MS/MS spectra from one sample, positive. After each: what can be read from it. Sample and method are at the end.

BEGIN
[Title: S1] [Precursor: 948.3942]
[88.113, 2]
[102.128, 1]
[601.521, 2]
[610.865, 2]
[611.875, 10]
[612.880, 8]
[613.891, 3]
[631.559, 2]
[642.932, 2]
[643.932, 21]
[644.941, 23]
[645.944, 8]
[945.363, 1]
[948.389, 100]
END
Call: By mass alone: 102.128 C6H16N+, 88.113 C5H14N+. Eluted at 10.7 min.

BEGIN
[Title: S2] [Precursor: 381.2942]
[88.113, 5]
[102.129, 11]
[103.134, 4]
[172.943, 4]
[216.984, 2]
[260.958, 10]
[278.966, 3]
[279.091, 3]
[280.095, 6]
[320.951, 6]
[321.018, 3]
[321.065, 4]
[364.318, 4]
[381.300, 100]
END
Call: By mass alone: 102.129 C6H16N+, 88.113 C5H14N+. Eluted at 16.6 min.

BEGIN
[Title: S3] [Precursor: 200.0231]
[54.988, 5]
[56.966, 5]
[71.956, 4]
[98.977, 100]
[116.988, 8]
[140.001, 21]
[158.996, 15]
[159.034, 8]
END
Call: Reads as calcium adduct ion (CaC6H10NO4+). (p = 0.80). Eluted at 18.0 min.

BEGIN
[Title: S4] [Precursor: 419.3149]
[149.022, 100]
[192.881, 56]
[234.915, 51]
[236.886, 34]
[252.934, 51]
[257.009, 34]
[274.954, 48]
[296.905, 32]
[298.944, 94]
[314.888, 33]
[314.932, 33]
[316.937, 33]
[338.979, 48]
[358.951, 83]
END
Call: Best ion formula, uncertain: C26H43O4+. Much of the strong signal is not assigned to this ion. Eluted at 18.1 min.

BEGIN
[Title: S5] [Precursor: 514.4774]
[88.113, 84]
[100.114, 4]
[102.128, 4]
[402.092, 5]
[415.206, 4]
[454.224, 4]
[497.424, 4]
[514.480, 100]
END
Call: By mass alone: 88.113 C5H14N+. Tentative formulas, best first: C31H64NO4+ (49% of fragment height). Eluted at 14.3 min.

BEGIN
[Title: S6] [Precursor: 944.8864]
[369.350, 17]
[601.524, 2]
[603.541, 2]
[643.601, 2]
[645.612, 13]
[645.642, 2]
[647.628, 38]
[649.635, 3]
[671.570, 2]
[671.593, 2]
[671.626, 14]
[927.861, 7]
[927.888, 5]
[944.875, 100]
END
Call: Best ion formula, uncertain: C61H118NO5+. A better scan would help confirm this. (p = 0.71). Eluted at 11.6 min.
Annotated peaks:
- 369.350 C27H45+
- 603.541 C39H71O4+
- 643.601 C43H79O3+

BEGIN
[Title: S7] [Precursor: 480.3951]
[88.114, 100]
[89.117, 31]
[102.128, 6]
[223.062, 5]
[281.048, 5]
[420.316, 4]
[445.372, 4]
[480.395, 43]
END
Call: By mass alone: 102.128 C6H16N+, 88.114 C5H14N+. Eluted at 9.7 min.

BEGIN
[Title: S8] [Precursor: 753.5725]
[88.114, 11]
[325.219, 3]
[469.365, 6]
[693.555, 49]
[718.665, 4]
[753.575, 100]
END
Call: Precursor loses C2H4O2 to 693.555. By mass alone: 88.114 C5H14N+. Tentative formulas, best first: C46H77N2O6+ (78% of fragment height). Eluted at 9.8 min.

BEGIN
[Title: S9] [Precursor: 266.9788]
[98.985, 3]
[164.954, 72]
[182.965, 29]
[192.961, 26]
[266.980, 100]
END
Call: Likely inorganic or metal-containing ion. (p = 0.80). Eluted at 17.8 min.

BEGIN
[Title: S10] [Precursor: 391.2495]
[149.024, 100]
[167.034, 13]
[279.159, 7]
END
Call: Tentative formulas, best first: C23H35O5+ (87% of fragment height). Eluted at 15.4 min.

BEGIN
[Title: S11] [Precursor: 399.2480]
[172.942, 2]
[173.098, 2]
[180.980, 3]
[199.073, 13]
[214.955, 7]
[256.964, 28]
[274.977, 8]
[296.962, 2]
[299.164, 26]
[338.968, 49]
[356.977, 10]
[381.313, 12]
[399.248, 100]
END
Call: Best ion formula, uncertain: C18H40O7P+. Eluted at 18.7 min.

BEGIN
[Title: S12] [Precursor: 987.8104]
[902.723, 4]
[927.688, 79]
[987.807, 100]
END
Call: Best ion formula, uncertain: C63H107N2O6+. This ion alone may not settle the call. Eluted at 10.2 min.

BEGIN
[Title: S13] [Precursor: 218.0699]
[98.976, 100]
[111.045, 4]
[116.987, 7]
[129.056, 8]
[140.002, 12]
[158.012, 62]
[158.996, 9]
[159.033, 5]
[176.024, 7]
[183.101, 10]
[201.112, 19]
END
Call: Reads as calcium adduct ion (CaC7H16NO4+). (p = 0.62). Eluted at 13.4 min.

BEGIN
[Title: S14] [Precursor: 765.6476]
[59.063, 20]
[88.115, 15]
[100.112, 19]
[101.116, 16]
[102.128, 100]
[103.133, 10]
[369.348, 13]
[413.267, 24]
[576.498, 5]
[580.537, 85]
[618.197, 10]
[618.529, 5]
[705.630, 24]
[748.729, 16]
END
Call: Precursor loses C2H4O2 to 705.630. By mass alone: 102.128 C6H16N+, 100.112 C6H14N+. Eluted at 9.9 min.

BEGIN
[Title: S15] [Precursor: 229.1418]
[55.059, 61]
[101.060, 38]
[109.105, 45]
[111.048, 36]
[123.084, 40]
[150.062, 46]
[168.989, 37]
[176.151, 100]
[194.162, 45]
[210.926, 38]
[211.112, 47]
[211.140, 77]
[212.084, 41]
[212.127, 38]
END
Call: Best ion formula, uncertain: C12H21O4+. This spectrum alone may not be enough to confirm it. Eluted at 18.0 min.

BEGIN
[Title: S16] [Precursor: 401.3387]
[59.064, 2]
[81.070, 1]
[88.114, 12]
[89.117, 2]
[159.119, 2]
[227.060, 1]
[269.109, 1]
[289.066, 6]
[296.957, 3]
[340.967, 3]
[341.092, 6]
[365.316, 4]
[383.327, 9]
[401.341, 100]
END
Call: By mass alone: 88.114 C5H14N+, 81.070 C6H9+. Eluted at 15.5 min.

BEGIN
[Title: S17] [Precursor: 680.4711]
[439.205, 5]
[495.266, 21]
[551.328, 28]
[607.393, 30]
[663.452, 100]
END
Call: [M+NH4]+ of C42H63O4P; probably Tris(2,4-di-tert-butylphenyl)phosphate, CC(C)(C)c1ccc(OP(=O)(Oc2ccc(C(C)(C)C)cc2C(C)(C)C)Oc2ccc(C(C)(C)C)cc2C(C)(C)C)c(C(C)(C)C)c1 or a near isomer. Class: Organic phosphoric acids and derivatives. (p = 0.78). Eluted at 11.9 min.
Structure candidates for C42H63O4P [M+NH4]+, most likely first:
- Tris(2,4-di-tert-butylphenyl)phosphate, CC(C)(C)c1ccc(OP(=O)(Oc2ccc(C(C)(C)C)cc2C(C)(C)C)Oc2ccc(C(C)(C)C)cc2C(C)(C)C)c(C(C)(C)C)c1 (0.36)
- tris(3,5-ditert-butylphenyl) phosphate, CC(C)(C)c1cc(OP(=O)(Oc2cc(C(C)(C)C)cc(C(C)(C)C)c2)Oc2cc(C(C)(C)C)cc(C(C)(C)C)c2)cc(C(C)(C)C)c1 (0.04)
- other (0.60)
Annotated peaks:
- 439.205 C26H32O4P+
- 495.266 C30H40O4P+
- 551.328 C34H48O4P+
- 607.393 C38H56O4P+ (loss of C4H11N)
- 663.452 C42H64O4P+ (loss of NH3)

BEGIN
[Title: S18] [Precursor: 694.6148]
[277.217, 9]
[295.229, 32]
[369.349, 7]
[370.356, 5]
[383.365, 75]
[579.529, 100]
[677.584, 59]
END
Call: Likely formula C46H76O3 ([M+NH4]+, ion C46H80NO3+). Class: Steroids and steroid derivatives. (p = 0.97). Eluted at 9.7 min.
Structure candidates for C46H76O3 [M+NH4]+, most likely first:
- CCCCCc1oc(CCCCCCC(=O)OC2CCC3(C)C(=CCC4C3CCC3(C)C(C(C)CCCCC(C)C)CCC43)C2)c(C)c1C (in silico) (0.11)
- CCCCCCc1cc(C)c(CCCCCCC(=O)OC2CCC3(C)C(=CCC4C3CCC3(C)C(C(C)CCCCC(C)C)CCC43)C2)o1 (in silico) (0.04)
- other (0.85)
Annotated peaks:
- 277.217 C18H29O2+
- 295.229 C18H31O3+
- 369.349 C27H45+
- 383.365 C28H47+
- 677.584 C46H77O3+ (loss of NH3)

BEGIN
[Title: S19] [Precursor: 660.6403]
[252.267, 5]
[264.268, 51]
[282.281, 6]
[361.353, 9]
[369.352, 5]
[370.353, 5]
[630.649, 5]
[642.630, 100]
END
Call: Tentative formulas, best first: C42H82N3O2+ (71% of fragment height). Eluted at 9.3 min.

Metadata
Organism: Rattus norvegicus
Time: 52 weeks of diet
Treatment: caloric restriction 40%
Feeding state: Fast
Material: plasma
Genotype: high capacity runner
Method: reversed phase LC-QTOF
Project: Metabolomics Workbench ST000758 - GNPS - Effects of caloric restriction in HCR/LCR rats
